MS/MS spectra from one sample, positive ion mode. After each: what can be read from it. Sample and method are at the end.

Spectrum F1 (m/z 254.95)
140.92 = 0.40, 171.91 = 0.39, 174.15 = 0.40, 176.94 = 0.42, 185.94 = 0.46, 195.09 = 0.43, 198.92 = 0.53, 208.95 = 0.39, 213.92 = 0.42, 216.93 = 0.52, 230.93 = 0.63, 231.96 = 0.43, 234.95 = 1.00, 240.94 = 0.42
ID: Likely inorganic or metal-containing ion. It comes off at 13.8 min.

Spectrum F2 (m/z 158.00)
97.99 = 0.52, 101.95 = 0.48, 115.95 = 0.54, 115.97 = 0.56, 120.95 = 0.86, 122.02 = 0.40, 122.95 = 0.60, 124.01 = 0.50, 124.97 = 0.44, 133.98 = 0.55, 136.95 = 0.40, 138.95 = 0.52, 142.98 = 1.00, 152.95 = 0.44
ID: Likely inorganic or metal-containing ion. It comes off at 13.8 min.

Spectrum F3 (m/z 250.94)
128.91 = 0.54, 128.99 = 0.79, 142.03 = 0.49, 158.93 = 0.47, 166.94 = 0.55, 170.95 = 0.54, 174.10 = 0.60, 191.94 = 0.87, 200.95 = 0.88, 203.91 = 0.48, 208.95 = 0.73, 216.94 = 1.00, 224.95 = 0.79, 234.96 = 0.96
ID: Likely inorganic or metal-containing ion. It comes off at 13.9 min.

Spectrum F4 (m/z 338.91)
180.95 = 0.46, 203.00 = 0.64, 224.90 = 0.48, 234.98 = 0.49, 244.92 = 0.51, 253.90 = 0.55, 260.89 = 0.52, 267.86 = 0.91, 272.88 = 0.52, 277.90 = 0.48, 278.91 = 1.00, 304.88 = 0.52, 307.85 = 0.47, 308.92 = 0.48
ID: Likely inorganic or metal-containing ion. It comes off at 13.9 min.

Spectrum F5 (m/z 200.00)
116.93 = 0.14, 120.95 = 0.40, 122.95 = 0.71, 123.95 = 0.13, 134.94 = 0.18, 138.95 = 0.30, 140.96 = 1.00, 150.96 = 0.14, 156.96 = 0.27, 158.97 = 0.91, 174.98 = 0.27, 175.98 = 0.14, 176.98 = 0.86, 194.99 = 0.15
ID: Likely inorganic or metal-containing ion. It comes off at 13.9 min.

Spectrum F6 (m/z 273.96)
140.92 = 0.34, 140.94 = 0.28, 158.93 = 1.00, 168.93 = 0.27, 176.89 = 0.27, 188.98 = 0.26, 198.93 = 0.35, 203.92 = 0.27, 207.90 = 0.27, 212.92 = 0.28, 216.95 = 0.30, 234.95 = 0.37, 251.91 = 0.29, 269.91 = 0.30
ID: Likely inorganic or metal-containing ion. It comes off at 13.9 min.

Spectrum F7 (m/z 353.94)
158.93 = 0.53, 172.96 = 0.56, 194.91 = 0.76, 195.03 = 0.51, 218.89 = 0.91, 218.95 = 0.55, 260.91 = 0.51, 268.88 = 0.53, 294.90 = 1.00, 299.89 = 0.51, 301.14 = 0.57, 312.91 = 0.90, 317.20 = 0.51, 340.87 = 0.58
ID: Likely inorganic or metal-containing ion. It comes off at 14.0 min.

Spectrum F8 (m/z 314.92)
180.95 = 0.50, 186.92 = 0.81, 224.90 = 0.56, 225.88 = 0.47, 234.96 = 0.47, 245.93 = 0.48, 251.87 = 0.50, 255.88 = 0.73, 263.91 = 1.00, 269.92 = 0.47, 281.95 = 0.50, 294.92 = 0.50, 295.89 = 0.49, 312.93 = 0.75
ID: Likely inorganic or metal-containing ion. It comes off at 14.0 min.

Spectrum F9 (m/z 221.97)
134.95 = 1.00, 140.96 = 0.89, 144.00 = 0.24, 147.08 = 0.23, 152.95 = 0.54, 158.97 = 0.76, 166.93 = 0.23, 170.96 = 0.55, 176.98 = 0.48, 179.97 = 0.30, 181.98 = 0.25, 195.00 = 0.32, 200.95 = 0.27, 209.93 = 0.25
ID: Likely inorganic or metal-containing ion. It comes off at 14.0 min.

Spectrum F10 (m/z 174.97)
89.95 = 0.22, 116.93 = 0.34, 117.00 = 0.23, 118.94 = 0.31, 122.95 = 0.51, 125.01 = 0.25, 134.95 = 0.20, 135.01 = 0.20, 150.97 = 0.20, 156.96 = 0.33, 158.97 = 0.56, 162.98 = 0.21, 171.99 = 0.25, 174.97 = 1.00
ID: Likely inorganic or metal-containing ion. It comes off at 14.0 min.

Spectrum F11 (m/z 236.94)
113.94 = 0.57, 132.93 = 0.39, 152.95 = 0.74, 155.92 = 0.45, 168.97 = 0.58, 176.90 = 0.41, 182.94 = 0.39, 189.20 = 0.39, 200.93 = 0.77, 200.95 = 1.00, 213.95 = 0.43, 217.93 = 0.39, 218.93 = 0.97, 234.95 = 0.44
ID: Likely inorganic or metal-containing ion. It comes off at 14.0 min.

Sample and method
Source: Homo sapiens
Acquired on: maXis
Extract: ethyl acetate then methanol
Material: sputum
Clinical group: cystic fibrosis
Method: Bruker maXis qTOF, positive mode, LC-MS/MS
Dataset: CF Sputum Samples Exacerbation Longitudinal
